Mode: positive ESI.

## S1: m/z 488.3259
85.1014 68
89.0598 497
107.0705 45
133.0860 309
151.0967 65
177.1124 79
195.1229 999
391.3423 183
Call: Likely CCCCCCCCCCCCCCOCCOCCOCCOCCOS(=O)(=O)O or a close isomer (C22H46O8S, [M+NH4]+). (p = 0.73). RT = 740 s.
Peaks:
- 85.1014 C6H13+
- 89.0598 C4H9O2+
- 107.0705 C4H11O3+
- 151.0967 C6H15O4+
- 177.1124 C8H17O4+
- 195.1229 C8H19O5+
- 391.3423 C22H47O5+
Possible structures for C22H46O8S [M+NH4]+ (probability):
- CCCCCCCCCCCCCCOCCOCCOCCOCCOS(=O)(=O)O (0.73)
- other (0.27)

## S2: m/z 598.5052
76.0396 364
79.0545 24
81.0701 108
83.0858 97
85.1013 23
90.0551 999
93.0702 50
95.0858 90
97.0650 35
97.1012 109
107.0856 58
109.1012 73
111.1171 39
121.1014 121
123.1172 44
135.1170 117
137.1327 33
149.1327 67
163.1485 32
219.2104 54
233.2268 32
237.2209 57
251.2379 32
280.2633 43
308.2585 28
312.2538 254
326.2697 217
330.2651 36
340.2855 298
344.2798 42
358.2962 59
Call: C35H68NO6+; most likely C35H67NO6 as [M+H]+. No structure assigned. (p = 0.83). RT = 733 s.
Peaks:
- 76.0396 C2H6NO2+
- 81.0701 C6H9+
- 83.0858 C6H11+
- 90.0551 C3H8NO2+
- 93.0702 C7H9+
- 95.0858 C7H11+
- 97.1012 C7H13+
- 107.0856 C8H11+
- 109.1012 C8H13+
- 121.1014 C9H13+
- 123.1172 C9H15+
- 135.1170 C10H15+
- 149.1327 C11H17+
- 219.2104 C16H27+
- 237.2209 C16H29O+
- 280.2633 C18H34NO+
- 312.2538 C18H34NO3+
- 326.2697 C19H36NO3+
- 340.2855 C20H38NO3+
- 344.2798 C19H38NO4+
- 358.2962 C20H40NO4+

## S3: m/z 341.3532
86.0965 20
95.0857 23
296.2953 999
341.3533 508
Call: Likely N-[3-(dimethylamino)propyl]hexadecanamide, CCCCCCCCCCCCCCCC(=O)NCCCN(C)C or a close isomer (C21H44N2O, [M+H]+). (p = 0.70). RT = 736 s.
Peaks:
- 296.2953 C19H38NO+
- 341.3533 precursor
Possible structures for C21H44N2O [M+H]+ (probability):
- N-[3-(dimethylamino)propyl]hexadecanamide, CCCCCCCCCCCCCCCC(=O)NCCCN(C)C (0.70)
- other (0.30)

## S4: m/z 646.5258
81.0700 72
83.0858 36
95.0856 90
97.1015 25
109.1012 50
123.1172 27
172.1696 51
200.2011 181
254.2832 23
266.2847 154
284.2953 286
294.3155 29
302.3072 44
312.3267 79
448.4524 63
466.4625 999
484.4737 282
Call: Probably HexCer 30:0;O2, C36H71NO8, as [M+H]+. (p = 0.86). RT = 738 s.
Peaks:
- 81.0700 C6H9+
- 95.0856 C7H11+
- 109.1012 C8H13+
- 172.1696 C10H22NO+
- 200.2011 C12H26NO+
- 266.2847 C18H36N+
- 284.2953 C18H38NO+
- 312.3267 C20H42NO+
- 448.4524 C30H58NO+
- 466.4625 C30H60NO2+
- 484.4737 C30H62NO3+

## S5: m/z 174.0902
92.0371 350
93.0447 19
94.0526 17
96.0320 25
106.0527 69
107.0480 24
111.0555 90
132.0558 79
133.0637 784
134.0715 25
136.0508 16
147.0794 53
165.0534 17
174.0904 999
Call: Low-mass fragments fit 132.0558 C7H6N3+. RT = 731 s

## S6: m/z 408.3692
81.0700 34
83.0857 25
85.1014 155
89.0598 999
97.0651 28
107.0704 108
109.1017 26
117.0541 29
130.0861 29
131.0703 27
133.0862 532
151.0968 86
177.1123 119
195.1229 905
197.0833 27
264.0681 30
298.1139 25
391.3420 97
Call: [M+NH4]+ of C22H46O5; a weak lead is 2-[2-[2-(2-tetradecoxyethoxy)ethoxy]ethoxy]ethanol, CCCCCCCCCCCCCCOCCOCCOCCOCCO or something close to it. Likely class: Organooxygen compounds. (p = 0.51). RT = 741 s.
Peaks:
- 85.1014 C6H13+
- 107.0704 C4H11O3+
- 151.0968 C6H15O4+
- 195.1229 C8H19O5+
- 391.3420 C22H47O5+
Possible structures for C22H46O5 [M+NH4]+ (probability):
- 2-[2-[2-(2-tetradecoxyethoxy)ethoxy]ethoxy]ethanol, CCCCCCCCCCCCCCOCCOCCOCCOCCO (0.39)
- other (0.61)

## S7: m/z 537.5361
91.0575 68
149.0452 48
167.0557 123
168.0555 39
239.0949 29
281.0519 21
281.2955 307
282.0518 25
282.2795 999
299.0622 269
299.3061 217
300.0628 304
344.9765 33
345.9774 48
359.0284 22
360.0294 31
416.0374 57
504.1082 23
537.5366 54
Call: C34H69N2O2+; most likely C34H68N2O2 as [M+H]+. No structure assigned. A better scan would help confirm this. (p = 0.77). RT = 727 s.
Peaks:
- 281.2955 C18H37N2+
- 282.2795 C18H36NO+
- 299.3061 C18H39N2O+
- 537.5366 precursor
Possible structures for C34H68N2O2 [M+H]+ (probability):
- N-[2-(hexadecanoylamino)ethyl]hexadecanamide, CCCCCCCCCCCCCCCC(=O)NCCNC(=O)CCCCCCCCCCCCCCC (0.34)
- other (0.66)

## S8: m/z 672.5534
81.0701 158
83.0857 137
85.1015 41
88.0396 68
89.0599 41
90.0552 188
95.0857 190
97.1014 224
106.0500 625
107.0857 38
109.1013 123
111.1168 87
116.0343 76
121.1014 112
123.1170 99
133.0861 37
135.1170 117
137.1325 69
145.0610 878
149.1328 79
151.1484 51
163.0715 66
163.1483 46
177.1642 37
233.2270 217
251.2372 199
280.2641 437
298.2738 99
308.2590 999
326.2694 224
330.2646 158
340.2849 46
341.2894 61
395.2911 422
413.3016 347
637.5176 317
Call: [M+NH4]+ of C37H70N2O7; a weak lead is CC(C)CCCCCCCCCCCC(=O)OC(CCCCCCCCCCCC(C)C)CC(=O)NCC(=O)NC(CO)C(=O)O or something close to it. (p = 0.52). RT = 732 s.
Peaks:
- 81.0701 C6H9+
- 83.0857 C6H11+
- 85.1015 C6H13+
- 88.0396 C3H6NO2+
- 90.0552 C3H8NO2+
- 95.0857 C7H11+
- 97.1014 C7H13+
- 106.0500 C3H8NO3+
- 109.1013 C8H13+
- 111.1168 C8H15+
- 116.0343 C4H6NO3+
- 121.1014 C9H13+
- 123.1170 C9H15+
- 135.1170 C10H15+
- 137.1325 C10H17+
- 145.0610 C5H9N2O3+
- 149.1328 C11H17+
- 151.1484 C11H19+
- 163.0715 C5H11N2O4+
- 163.1483 C12H19+
- 233.2270 C17H29+
- 251.2372 C17H31O+
- 280.2641 C18H34NO+
- 298.2738 C18H36NO2+
- 308.2590 C19H34NO2+
- 326.2694 C19H36NO3+
- 330.2646 C18H36NO4+
- 340.2849 C20H38NO3+
- 413.3016 C22H41N2O5+
- 637.5176 C37H69N2O6+
Possible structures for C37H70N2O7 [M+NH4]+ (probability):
- CC(C)CCCCCCCCCCCC(=O)OC(CCCCCCCCCCCC(C)C)CC(=O)NCC(=O)NC(CO)C(=O)O (0.20)
- other (0.80)

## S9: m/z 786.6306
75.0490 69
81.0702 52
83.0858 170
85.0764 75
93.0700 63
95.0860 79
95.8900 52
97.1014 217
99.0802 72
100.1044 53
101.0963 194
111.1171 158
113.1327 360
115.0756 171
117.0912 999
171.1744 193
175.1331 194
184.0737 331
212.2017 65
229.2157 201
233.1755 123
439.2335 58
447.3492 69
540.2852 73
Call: Low-mass fragments fit 171.1744 C11H23O+, 117.0912 C6H13O2+, 115.0756 C6H11O2+, 113.1327 C8H17+, 111.1171 C8H15+, 101.0963 C6H13O+, 99.0802 C6H11O+, 97.1014 C7H13+, 95.0860 C7H11+, 93.0700 C7H9+, 85.0764 C4H9N2+, 83.0858 C6H11+, 81.0702 C6H9+. RT = 739 s

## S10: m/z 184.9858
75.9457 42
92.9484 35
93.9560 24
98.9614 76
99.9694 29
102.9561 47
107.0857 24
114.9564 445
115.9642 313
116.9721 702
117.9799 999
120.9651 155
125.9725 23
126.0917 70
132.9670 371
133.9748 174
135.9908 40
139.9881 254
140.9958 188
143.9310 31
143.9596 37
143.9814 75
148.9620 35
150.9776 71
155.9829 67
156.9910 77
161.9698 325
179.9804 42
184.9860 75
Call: Likely inorganic or metal-containing ion. (p = 0.80). RT = 742 s

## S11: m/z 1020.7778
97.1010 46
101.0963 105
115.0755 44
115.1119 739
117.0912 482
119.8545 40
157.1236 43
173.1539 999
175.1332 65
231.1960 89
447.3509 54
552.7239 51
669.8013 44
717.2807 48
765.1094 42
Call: Best ion formula, uncertain: C52H110NO17+. (p = 0.64). RT = 728 s.
Peaks:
- 97.1010 C7H13+
- 101.0963 C6H13O+
- 115.0755 C6H11O2+
- 115.1119 C7H15O+
- 117.0912 C6H13O2+
- 173.1539 C10H21O2+
- 175.1332 C9H19O3+
- 231.1960 C13H27O3+
Possible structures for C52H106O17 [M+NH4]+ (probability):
- CCCCOCC(C)OCC(C)OCC(C)OCC(C)OCC(C)OCC(C)OCC(C)OCC(C)OCC(C)OCC(C)OCC(C)OCC(C)OCC(C)OCC(C)OCC(C)OCC(C)O (0.48)
- other (0.52)

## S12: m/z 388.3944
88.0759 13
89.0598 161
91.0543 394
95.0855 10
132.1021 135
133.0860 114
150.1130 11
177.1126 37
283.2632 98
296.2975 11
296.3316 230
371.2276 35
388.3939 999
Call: Low-mass fragments fit 132.1021 C6H14NO2+, 91.0543 C7H7+, 89.0598 C4H9O2+. RT = 744 s

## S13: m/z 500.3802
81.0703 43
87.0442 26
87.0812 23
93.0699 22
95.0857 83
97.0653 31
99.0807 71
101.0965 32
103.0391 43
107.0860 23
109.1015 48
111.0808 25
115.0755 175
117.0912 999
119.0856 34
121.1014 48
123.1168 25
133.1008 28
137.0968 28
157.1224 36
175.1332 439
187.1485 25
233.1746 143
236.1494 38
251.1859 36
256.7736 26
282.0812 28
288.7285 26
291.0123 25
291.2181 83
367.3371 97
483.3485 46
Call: [M+NH4]+ of C24H50O9, probably PPG (8), CC(O)COC(C)COC(C)COC(C)COC(C)COC(C)COC(C)COC(C)CO. (p = 0.74). RT = 741 s.
Peaks:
- 81.0703 C6H9+
- 95.0857 C7H11+
- 99.0807 C6H11O+
- 103.0391 C4H7O3+
- 109.1015 C8H13+
- 115.0755 C6H11O2+
- 117.0912 C6H13O2+
- 121.1014 C9H13+
- 175.1332 C9H19O3+
- 233.1746 C12H25O4+
Possible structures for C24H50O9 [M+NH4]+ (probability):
- PPG (8), CC(O)COC(C)COC(C)COC(C)COC(C)COC(C)COC(C)COC(C)CO (0.74)
- OCCCOCCCOCCCOCCCOCCCOCCCOCCCOCCCO (0.05)
- CC(O)COC(C)COC(C)COC(C)COCC(C)OCC(C)OCC(C)OCC(C)O (0.04)
- other (0.17)

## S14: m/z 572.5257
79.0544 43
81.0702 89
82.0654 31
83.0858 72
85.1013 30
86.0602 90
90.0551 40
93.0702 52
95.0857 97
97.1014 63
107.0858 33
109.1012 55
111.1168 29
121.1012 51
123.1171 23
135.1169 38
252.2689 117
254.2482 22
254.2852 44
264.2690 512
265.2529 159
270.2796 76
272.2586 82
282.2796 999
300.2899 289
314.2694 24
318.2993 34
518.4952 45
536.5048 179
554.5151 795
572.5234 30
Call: Tentatively the lipid Cer 34:0;O4 (C34H69NO5, [M+H]+). (p = 0.57). RT = 740 s.
Peaks:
- 79.0544 C6H7+
- 81.0702 C6H9+
- 83.0858 C6H11+
- 86.0602 C4H8NO+
- 93.0702 C7H9+
- 95.0857 C7H11+
- 97.1014 C7H13+
- 109.1012 C8H13+
- 121.1012 C9H13+
- 252.2689 C17H34N+
- 254.2852 C17H36N+
- 264.2690 C18H34N+
- 265.2529 C18H33O+
- 270.2796 C17H36NO+
- 272.2586 C16H34NO2+
- 282.2796 C18H36NO+
- 300.2899 C18H38NO2+
- 518.4952 C34H64NO2+
- 536.5048 C34H66NO3+
- 554.5151 C34H68NO4+
- 572.5234 precursor

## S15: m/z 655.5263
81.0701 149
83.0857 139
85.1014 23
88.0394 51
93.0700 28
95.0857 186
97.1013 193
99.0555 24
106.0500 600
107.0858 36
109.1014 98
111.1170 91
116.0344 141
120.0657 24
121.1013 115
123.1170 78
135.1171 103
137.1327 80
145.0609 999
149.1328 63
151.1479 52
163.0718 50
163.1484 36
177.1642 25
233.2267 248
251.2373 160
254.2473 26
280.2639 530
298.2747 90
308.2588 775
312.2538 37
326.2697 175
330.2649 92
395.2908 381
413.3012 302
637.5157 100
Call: C37H71N2O7+; most likely C37H70N2O7 as [M+H]+. No structure assigned. (p = 0.99). RT = 730 s.
Peaks:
- 81.0701 C6H9+
- 83.0857 C6H11+
- 88.0394 C3H6NO2+
- 95.0857 C7H11+
- 97.1013 C7H13+
- 106.0500 C3H8NO3+
- 109.1014 C8H13+
- 111.1170 C8H15+
- 116.0344 C4H6NO3+
- 121.1013 C9H13+
- 123.1170 C9H15+
- 135.1171 C10H15+
- 137.1327 C10H17+
- 145.0609 C5H9N2O3+
- 149.1328 C11H17+
- 151.1479 C11H19+
- 163.0718 C5H11N2O4+
- 233.2267 C17H29+
- 251.2373 C17H31O+
- 280.2639 C18H34NO+
- 298.2747 C18H36NO2+
- 308.2588 C19H34NO2+
- 326.2697 C19H36NO3+
- 330.2649 C18H36NO4+
- 395.2908 C22H39N2O4+
- 413.3012 C22H41N2O5+
- 637.5157 C37H69N2O6+
Possible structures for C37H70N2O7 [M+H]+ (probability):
- CC(C)CCCCCCCCCCCC(=O)OC(CCCCCCCCCCCC(C)C)CC(=O)NCC(=O)NC(CO)C(=O)O (0.30)
- NAGlySer 15:0/17:0, CCCCCCCCCCCCCCC(=O)OC(CCCCCCCC)CCCCCCCC(=O)NCC(=O)NC(CO)C(=O)O (0.03)
- other (0.67)

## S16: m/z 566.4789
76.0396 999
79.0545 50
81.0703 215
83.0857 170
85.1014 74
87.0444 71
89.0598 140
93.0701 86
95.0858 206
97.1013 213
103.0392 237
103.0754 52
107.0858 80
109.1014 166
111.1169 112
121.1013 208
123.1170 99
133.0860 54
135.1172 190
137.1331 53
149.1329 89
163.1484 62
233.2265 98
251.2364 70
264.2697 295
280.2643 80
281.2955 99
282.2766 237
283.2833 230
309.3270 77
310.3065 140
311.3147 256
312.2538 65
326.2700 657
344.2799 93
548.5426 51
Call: C34H64NO5+; most likely C34H63NO5 as [M+H]+. No structure assigned. A better scan would help confirm this. (p = 0.87). RT = 736 s.
Peaks:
- 76.0396 C2H6NO2+
- 79.0545 C6H7+
- 81.0703 C6H9+
- 83.0857 C6H11+
- 85.1014 C6H13+
- 87.0444 C4H7O2+
- 93.0701 C7H9+
- 95.0858 C7H11+
- 97.1013 C7H13+
- 103.0392 C4H7O3+
- 103.0754 C5H11O2+
- 107.0858 C8H11+
- 109.1014 C8H13+
- 111.1169 C8H15+
- 121.1013 C9H13+
- 123.1170 C9H15+
- 135.1172 C10H15+
- 137.1331 C10H17+
- 149.1329 C11H17+
- 163.1484 C12H19+
- 233.2265 C17H29+
- 251.2364 C17H31O+
- 264.2697 C18H34N+
- 280.2643 C18H34NO+
- 312.2538 C18H34NO3+
- 326.2700 C19H36NO3+
- 344.2799 C19H38NO4+
Possible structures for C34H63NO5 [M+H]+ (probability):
- CC(C)CCCCCCCC=CCCC(=O)OC(CCCCCCCCCCCC(C)C)CC(=O)NCC(=O)O (0.15)
- CCCCCC=CCCCCCCCC(=O)OC(CCCCCCCC)CCCCCCCC(=O)NCC(=O)O (0.05)
- other (0.80)

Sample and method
Source given for the study: environmental samples
Acquired on: Q Exactive
Preparation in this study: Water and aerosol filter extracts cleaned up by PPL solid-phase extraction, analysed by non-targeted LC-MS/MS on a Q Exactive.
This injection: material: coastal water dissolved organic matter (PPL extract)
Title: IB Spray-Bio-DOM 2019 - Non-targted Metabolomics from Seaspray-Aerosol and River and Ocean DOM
